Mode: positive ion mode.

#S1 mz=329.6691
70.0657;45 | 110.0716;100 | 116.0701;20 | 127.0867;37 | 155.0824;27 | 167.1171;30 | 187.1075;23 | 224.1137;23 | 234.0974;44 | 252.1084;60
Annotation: By mass alone: 116.0701 C5H10NO2+, 70.0657 C4H8N+. Observed at 1.9 min.

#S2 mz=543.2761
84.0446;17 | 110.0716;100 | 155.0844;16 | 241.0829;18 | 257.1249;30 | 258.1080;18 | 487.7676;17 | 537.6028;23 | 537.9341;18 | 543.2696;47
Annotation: By mass alone: 84.0446 C4H6NO+. Observed at 1.8 min.

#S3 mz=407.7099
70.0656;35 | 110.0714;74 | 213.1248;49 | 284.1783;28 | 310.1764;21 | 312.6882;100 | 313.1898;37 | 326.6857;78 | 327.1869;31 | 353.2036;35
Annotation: By mass alone: 70.0656 C4H8N+. Observed at 1.8 min.

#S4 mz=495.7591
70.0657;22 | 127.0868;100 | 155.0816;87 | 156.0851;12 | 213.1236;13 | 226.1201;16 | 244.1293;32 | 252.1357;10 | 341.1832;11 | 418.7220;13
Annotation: By mass alone: 70.0657 C4H8N+. Observed at 1.8 min.

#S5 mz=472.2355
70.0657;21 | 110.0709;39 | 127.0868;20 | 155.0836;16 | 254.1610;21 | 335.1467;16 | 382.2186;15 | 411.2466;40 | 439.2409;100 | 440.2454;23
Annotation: By mass alone: 70.0657 C4H8N+. Observed at 1.9 min.

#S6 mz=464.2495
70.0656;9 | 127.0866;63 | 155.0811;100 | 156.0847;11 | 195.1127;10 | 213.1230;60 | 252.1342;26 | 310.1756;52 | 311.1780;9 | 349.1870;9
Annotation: [M+H]+ of C22H33N5O6; probably NCC(=O)N1CCCC1C(=O)N1CCCC1C(=O)N1CCCC1C(=O)N1CCCC1C(=O)O or a near isomer. Class: Polypeptides. Estimated probability 0.74. Observed at 2.0 min.
Chance of each structure for C22H33N5O6 [M+H]+: NCC(=O)N1CCCC1C(=O)N1CCCC1C(=O)N1CCCC1C(=O)N1CCCC1C(=O)O, p=0.74 | something else, p=0.26
Peak formulas, by exact mass: 349.1870 = C17H25N4O4+ loss of C5H9NO2 | 252.1342 = C12H18N3O3+ | 195.1127 = C10H15N2O2+ | 127.0866 = C6H11N2O+ | 70.0656 = C4H8N+

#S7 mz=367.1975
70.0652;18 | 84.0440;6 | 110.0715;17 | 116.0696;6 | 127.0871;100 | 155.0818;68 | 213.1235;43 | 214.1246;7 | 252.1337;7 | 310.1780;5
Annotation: [M+H]+ of C17H26N4O5; a weak lead is NCC(=O)N1CCCC1C(=O)N1CCCC1C(=O)N1CCCC1C(=O)O or something close to it. Class: Polypeptides. Estimated probability 0.63. Observed at 1.8 min.
Chance of each structure for C17H26N4O5 [M+H]+: NCC(=O)N1CCCC1C(=O)N1CCCC1C(=O)N1CCCC1C(=O)O, p=0.63 | something else, p=0.37
Peak formulas, by exact mass: 310.1780 = C15H24N3O4+ loss of C2H3NO | 252.1337 = C12H18N3O3+ loss of C5H9NO2 | 213.1235 = C10H17N2O3+ loss of C7H10N2O2 | 127.0871 = C6H11N2O+ | 110.0715 = C5H8N3+ | 84.0440 = C4H6NO+ | 70.0652 = C4H8N+

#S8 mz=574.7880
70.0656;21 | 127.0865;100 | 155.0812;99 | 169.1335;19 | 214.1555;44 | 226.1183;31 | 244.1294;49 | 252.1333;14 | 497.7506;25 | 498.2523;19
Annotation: By mass alone: 70.0656 C4H8N+. Observed at 1.9 min.

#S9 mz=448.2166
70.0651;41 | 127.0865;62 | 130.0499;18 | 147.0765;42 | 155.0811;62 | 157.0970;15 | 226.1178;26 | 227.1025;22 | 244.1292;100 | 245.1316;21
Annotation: By mass alone: 147.0765 C5H11N2O3+, 70.0651 C4H8N+. Observed at 2.0 min.

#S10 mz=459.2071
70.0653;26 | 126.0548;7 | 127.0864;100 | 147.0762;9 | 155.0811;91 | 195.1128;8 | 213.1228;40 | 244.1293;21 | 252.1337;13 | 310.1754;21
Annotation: By mass alone: 147.0762 C5H11N2O3+, 70.0653 C4H8N+. Observed at 2.1 min.

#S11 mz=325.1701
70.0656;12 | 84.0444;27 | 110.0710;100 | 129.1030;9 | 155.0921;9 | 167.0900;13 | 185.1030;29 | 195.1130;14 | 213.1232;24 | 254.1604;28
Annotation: By mass alone: 84.0444 C4H6NO+, 70.0656 C4H8N+. Observed at 2.1 min.

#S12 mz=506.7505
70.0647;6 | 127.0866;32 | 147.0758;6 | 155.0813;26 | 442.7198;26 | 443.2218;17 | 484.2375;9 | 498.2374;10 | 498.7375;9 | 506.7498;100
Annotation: By mass alone: 147.0758 C5H11N2O3+, 70.0647 C4H8N+. Observed at 2.0 min.

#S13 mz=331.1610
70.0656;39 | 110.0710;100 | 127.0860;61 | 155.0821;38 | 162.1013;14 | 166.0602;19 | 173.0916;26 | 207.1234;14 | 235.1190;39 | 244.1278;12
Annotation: By mass alone: 70.0656 C4H8N+. Observed at 2.2 min.

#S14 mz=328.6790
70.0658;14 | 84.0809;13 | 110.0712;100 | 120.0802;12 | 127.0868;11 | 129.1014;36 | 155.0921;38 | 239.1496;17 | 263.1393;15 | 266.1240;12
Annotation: By mass alone: 84.0809 C5H10N+, 70.0658 C4H8N+. Observed at 2.0 min.

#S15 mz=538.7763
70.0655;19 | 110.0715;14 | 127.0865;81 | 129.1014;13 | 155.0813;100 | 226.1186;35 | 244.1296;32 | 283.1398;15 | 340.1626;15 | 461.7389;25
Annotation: By mass alone: 70.0655 C4H8N+. Observed at 2.1 min.

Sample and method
Organism or sample type: Homo sapiens
MS platform: maXis
Extract: methanol
Time: time point 9
Material: saliva
Title: SEED - Saliva Metabolomics
